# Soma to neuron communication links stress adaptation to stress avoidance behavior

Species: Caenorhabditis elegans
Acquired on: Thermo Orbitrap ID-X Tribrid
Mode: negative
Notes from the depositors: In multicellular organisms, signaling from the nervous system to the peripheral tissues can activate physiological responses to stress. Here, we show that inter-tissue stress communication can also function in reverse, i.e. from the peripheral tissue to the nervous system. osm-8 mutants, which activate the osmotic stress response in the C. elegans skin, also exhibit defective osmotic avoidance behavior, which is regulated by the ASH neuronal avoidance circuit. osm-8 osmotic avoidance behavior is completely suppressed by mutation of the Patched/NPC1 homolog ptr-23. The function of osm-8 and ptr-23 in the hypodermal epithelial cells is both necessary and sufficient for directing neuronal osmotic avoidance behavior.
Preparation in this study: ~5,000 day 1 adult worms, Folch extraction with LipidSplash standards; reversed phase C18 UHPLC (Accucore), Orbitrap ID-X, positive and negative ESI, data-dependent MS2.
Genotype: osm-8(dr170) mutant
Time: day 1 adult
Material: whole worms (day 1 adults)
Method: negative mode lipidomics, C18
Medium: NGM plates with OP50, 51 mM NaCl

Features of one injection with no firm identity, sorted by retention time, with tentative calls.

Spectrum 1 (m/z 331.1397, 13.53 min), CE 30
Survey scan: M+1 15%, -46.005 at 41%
59.0137;100 [C2H3O2-]  87.0087;8 [C3H3O3-]  157.9945;9  191.8387;7  213.8536;7  271.1204;23
Composition C15H23O8-; not identified further. This scan alone may not settle the call. Estimated probability 0.96.

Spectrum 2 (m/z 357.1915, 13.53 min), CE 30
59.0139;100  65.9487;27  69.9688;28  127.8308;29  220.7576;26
Tentative composition C18H29O7-. Some main peaks are unassigned, so the spectrum may be mixed. The spectrum may be mixed.

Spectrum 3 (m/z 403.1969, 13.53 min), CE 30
57.0346;28 [C3H5O-]  59.0140;100 [C2H3O2-]  99.0446;26 [C5H7O2-]  113.0613;26 [C6H9O2-]  158.9639;26  281.8318;23
Tentative composition C19H31O9-. Estimated probability 0.88. The spectrum may be mixed.

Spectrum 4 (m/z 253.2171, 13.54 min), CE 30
137.8547;11  171.1029;11  209.1548;54 [C13H21O2-]  253.2173;100 [C16H29O2- precursor]
Likely formula C16H30O2 ([M-H]-, ion C16H29O2-). Estimated probability 0.75. The spectrum may be mixed.

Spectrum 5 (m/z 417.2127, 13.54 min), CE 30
59.0103;14  59.0138;100 [C2H3O2-]  74.9865;10  271.1347;11 [C17H19O3-]
Composition C20H33O9-; not identified further. This scan alone may not settle the call. Estimated probability 0.95. The spectrum may be mixed.

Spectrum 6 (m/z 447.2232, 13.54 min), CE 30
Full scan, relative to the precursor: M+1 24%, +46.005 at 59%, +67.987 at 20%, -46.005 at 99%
55.9359;27  59.0139;100 [C2H3O2-]  158.9785;26 [CH3O9-]  162.8438;24
Tentative composition C21H35O10-. This scan alone may not settle the call. Estimated probability 0.88.

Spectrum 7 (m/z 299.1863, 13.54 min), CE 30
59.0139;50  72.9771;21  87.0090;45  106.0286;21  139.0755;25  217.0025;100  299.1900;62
Unknown. The spectrum may be mixed.

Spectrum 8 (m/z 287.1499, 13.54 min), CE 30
59.0138;100 [C2H3O2-]  68.0421;3  74.9231;3  203.9743;10  227.9743;14  228.9823;4
Tentative composition C14H23O6-. Estimated probability 0.57. The spectrum may be mixed.

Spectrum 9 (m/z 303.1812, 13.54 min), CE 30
59.0138;100 [C2H3O2-]  87.0088;38 [C3H3O3-]  129.9237;19
Tentative composition C15H27O6-. Estimated probability 0.89. The spectrum may be mixed.

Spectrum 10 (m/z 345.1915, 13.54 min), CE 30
59.0139;100 [C2H3O2-]  82.9713;15  87.0087;40 [C3H3O3-]  113.0612;22 [C6H9O2-]  175.0887;16  210.7964;16  239.8950;16  301.2575;16  310.0376;17
Composition C17H29O7-; not identified further. This scan alone may not settle the call. Estimated probability 0.96. The spectrum may be mixed.

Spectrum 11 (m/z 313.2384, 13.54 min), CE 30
59.0139;94 [C2H3O2-]  91.0223;26  123.1364;22  139.0780;21  139.8865;21  313.2395;100 [C18H33O4- precursor]
Tentative composition C18H33O4-. Estimated probability 0.85. The spectrum may be mixed.

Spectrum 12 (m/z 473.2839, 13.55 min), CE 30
53.9136;8  59.0139;32 [C2H3O2-]  87.0087;12 [C3H3O3-]  174.9829;9  270.0143;8  304.0595;8  473.2828;100 [C29H42ClO3- precursor]
Tentative composition C29H42ClO3-. Another ion of the same compound would help confirm this. Estimated probability 0.60. The spectrum may be mixed.

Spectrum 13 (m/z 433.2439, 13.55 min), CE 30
59.0137;100 [C2H3O2-]  87.0091;27 [C3H3O3-]  97.0656;21 [C6H9O-]  129.8563;19  143.0716;29 [C7H11O3-]  244.9776;37
Tentative composition C21H37O9-. Another ion of the same compound would help confirm this. Estimated probability 0.87. The spectrum may be mixed.

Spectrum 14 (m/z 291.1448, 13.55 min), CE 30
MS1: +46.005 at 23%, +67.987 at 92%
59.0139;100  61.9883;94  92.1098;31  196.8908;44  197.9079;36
Composition C13H23O7-; not identified further. Another ion of the same compound would help confirm this. Some main peaks are unassigned, so the spectrum may be mixed.

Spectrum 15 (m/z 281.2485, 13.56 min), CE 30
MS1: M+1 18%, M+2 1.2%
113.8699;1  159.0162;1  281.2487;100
Tentative composition C18H33O2-. This scan alone may not settle the call.

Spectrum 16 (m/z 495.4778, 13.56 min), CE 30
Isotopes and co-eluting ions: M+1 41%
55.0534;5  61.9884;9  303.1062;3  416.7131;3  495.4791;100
Tentative composition C32H63O3-. This scan alone may not settle the call.
